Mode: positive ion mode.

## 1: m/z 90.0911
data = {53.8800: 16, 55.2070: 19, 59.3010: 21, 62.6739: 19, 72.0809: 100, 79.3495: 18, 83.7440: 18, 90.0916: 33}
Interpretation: Ion formula C4H12NO+; adduct and structure open. A better scan would help confirm this. The spectrum may be mixed. Elutes at 18 s. Collision energy 53.

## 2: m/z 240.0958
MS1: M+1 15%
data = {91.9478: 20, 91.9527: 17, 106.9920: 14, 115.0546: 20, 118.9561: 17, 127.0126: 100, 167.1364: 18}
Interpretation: Ion formula C13H17ClNO+; adduct and structure open. What was isolated is the M+2 isotope of that ion. Elutes at 11 s. Collision energy 53.

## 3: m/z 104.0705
data = {58.0629: 9, 58.0656: (58, "C3H8N+ loss of CH2O2"), 60.0813: (100, "C3H10N+ loss of CO2"), 104.0709: (8, "C4H10NO2+ precursor")}
Interpretation: Ion formula C4H10NO2+; adduct and structure open. The spectrum may be mixed. Elutes at 17 s. Collision energy 53.
Ranked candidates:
- gamma-Butyrolactone, O=C1CCCO1 as [M+NH4]+, p=0.30
- propylcarbamic acid, CCCNC(=O)O as [M+H]+, p=0.10
- 4-(aminomethyl)oxetan-2-ol, NCC1CC(O)O1 as [M+H]+, p=0.08
- other, p=0.52

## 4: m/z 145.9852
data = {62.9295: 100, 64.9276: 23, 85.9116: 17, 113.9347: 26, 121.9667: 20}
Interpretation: Reads as inorganic or metal-containing ion. Elutes at 22 s. Collision energy 53.

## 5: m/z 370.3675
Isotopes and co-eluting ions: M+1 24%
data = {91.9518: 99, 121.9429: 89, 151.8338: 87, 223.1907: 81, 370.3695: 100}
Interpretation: Tentative composition C23H48NO2+. Much of the strong signal is not assigned to this ion. Elutes at 21 s. Collision energy 53.

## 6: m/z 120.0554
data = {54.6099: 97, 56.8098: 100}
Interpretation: Ion formula C6H6N3+; adduct and structure open. A better scan would help confirm this. Much of the strong signal is not assigned to this ion. Elutes at 18 s. Collision energy 53.

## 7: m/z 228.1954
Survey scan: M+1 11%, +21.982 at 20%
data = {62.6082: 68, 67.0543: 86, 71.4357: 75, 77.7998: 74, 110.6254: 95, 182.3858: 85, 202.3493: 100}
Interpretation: Ion formula C13H26NO2+; adduct and structure open. A better scan would help confirm this. Much of the strong signal is not assigned to this ion. Elutes at 18 s. Collision energy 53.

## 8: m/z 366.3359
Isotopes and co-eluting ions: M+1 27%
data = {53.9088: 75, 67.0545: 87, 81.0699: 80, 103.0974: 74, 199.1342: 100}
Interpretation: Tentative composition C23H44NO2+. A better scan would help confirm this. Elutes at 18 s. Collision energy 53.

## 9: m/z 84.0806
data = {56.0500: (100, "C3H6N+ loss of C2H4"), 74.0972: 49, 78.9015: 47}
Interpretation: C5H10N+; most likely C5H9N as [M+H]+. No structure assigned. The spectrum may be mixed. Elutes at 10 s. Collision energy 53.
Ranked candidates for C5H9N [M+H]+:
- Pentanenitrile, CCCCC#N, p=0.17
- 2-Methylbutyronitrile, CCC(C)C#N, p=0.05
- other, p=0.78

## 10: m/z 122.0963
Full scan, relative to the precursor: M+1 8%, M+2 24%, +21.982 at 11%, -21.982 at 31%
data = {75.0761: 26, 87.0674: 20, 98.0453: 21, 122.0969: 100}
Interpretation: Tentative composition C8H12N+. Elutes at 17 s. Collision energy 53.

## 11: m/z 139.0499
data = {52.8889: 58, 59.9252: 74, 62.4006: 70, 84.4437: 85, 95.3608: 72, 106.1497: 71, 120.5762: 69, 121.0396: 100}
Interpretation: Ion formula C6H7N2O2+; adduct and structure open. A better scan would help confirm this. Much of the strong signal is not assigned to this ion. The spectrum may be mixed. Elutes at 22 s. Collision energy 53.

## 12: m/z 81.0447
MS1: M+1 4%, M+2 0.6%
data = {53.9979: 18, 54.0344: (100, "C3H4N+ loss of HCN"), 58.0719: 5, 81.0450: (37, "C4H5N2+ precursor")}
Interpretation: C4H5N2+; most likely C4H4N2 as [M+H]+. No structure assigned. Elutes at 25 s. Collision energy 53.
Ranked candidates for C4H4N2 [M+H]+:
- Pyridazine, c1ccnnc1, p=0.11
- Pyrimidine, c1cncnc1, p=0.11
- Pyrazine, c1cnccn1, p=0.05
- other, p=0.73

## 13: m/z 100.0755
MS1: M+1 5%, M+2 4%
data = {58.0292: (10, "C2H4NO+ loss of C3H6"), 58.5510: 9, 60.0449: (100, "C2H6NO+ loss of C3H4"), 65.5901: 9, 84.3853: 8}
Interpretation: Ion formula C5H10NO+; adduct and structure open. Elutes at 11 s. Collision energy 53.

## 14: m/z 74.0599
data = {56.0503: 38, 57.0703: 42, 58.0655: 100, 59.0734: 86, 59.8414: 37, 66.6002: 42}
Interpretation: C3H8NO+; most likely C3H7NO as [M+H]+. No structure assigned. The spectrum may be mixed. Elutes at 22 s. Collision energy 53.

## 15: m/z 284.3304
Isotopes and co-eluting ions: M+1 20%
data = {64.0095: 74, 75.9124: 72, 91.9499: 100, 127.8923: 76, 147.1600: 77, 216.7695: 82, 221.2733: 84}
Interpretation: Tentative composition C19H42N+. Much of the strong signal is not assigned to this ion. Elutes at 21 s. Collision energy 53.

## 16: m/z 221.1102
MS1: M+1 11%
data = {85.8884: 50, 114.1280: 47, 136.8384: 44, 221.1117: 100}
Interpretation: Tentative composition C12H17N2S+. Elutes at 18 s. Collision energy 53.

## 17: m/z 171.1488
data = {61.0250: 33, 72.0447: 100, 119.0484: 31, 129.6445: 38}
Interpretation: C9H19N2O+; most likely C9H18N2O as [M+H]+. No structure assigned. Much of the strong signal is not assigned to this ion. Elutes at 14 s. Collision energy 53.

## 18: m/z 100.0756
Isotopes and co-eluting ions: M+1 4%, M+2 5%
data = {60.0449: (100, "C2H6NO+ loss of C3H4"), 63.4450: 9, 77.6879: 9, 82.2458: 9}
Interpretation: Ion formula C5H10NO+; adduct and structure open. A better scan would help confirm this. Elutes at 14 s. Collision energy 53.

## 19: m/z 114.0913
data = {53.9307: 21, 60.0448: (27, "C2H6NO+ loss of C4H6"), 72.0812: (34, "C4H10N+ loss of C2H2O"), 114.0919: (100, "C6H12NO+ precursor")}
Interpretation: C6H12NO+; most likely C6H11NO as [M+H]+. No structure assigned. Elutes at 14 s. Collision energy 53.
Ranked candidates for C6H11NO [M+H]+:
- 1-(2,3-dimethylaziridin-1-yl)ethanone, CC(=O)N1C(C)C1C, p=0.06
- N-acetylpyrrolidine, CC(=O)N1CCCC1, p=0.05
- N-but-3-enylacetamide, C=CCCNC(C)=O, p=0.04
- other, p=0.85

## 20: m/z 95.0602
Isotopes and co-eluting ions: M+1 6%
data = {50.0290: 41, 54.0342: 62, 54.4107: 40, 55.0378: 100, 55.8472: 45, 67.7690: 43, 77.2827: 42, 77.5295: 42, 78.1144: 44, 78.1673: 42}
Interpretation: Tentative composition C5H7N2+. Much of the strong signal is not assigned to this ion. Elutes at 10 s. Collision energy 53.

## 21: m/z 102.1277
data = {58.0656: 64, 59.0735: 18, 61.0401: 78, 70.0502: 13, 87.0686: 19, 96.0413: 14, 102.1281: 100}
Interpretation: C6H16N+; most likely C6H15N as [M+H]+. No structure assigned. The spectrum may be mixed. Elutes at 15 s. Collision energy 53.

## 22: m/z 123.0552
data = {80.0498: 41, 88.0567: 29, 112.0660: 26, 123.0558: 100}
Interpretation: C6H7N2O+; most likely C6H6N2O as [M+H]+. No structure assigned. The spectrum may be mixed. Elutes at 15 s. Collision energy 53.

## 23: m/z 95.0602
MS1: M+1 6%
data = {54.0344: (100, "C3H4N+ loss of C2H3N"), 55.0421: 3}
Interpretation: Ion formula C5H7N2+; adduct and structure open. Elutes at 25 s. Collision energy 53.

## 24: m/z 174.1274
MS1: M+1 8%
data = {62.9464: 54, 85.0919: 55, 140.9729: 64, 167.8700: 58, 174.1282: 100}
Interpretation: Tentative composition C12H16N+. A better scan would help confirm this. Much of the strong signal is not assigned to this ion. Elutes at 14 s. Collision energy 53.

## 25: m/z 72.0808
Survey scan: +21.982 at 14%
data = {51.9020: 13, 54.1274: 12, 55.0547: (68, "C4H7+ loss of NH3"), 56.0502: (17, "C3H6N+ loss of CH4"), 57.0578: 50, 72.0812: (100, "C4H10N+ precursor")}
Interpretation: C4H10N+; most likely C4H9N as [M+H]+. No structure assigned. Elutes at 14 s. Collision energy 53.

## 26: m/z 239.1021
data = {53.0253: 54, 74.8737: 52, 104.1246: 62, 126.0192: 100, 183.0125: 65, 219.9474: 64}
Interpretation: C11H15N2O4+; most likely C11H14N2O4 as [M+H]+. No structure assigned. Much of the strong signal is not assigned to this ion. Elutes at 21 s. Collision energy 53.

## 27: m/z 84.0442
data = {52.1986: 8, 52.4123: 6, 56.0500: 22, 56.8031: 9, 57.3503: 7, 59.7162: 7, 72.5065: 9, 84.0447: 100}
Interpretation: Ion formula C4H6NO+; adduct and structure open. A better scan would help confirm this. The spectrum may be mixed. Elutes at 11 s. Collision energy 53.

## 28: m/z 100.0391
data = {56.0499: 3, 58.0292: (100, "C2H4NO+ loss of C2H2O"), 69.0339: 31, 70.0653: 4, 71.0495: 3, 82.0655: 5, 98.0606: 6}
Interpretation: Tentative composition C4H6NO2+. The spectrum may be mixed. Elutes at 22 s. Collision energy 53.

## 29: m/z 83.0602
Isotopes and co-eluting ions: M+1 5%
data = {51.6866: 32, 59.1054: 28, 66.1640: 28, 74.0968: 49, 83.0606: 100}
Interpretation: Tentative composition C4H7N2+. A better scan would help confirm this. Much of the strong signal is not assigned to this ion. Elutes at 25 s. Collision energy 53.

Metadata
Sample origin: Rattus norvegicus
Instrument: Thermo Q Exactive Orbitrap
Dose: 15 mg/kg/day
Treatment: fluoxetine
Material: serum
Time: 3 weeks treatment
Health: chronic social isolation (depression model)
This injection: group: Chronic social isolation
Title: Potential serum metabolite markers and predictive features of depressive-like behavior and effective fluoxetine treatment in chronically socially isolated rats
